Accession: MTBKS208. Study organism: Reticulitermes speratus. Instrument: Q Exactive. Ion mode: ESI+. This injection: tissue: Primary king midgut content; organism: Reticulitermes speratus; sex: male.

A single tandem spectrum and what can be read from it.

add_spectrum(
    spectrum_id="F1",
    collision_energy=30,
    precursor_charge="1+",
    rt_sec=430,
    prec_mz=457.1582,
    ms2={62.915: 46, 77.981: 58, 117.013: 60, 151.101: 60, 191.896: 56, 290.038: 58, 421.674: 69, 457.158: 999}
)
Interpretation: Composition C21H26N2NaO8+; not identified further. This ion alone may not settle the call.
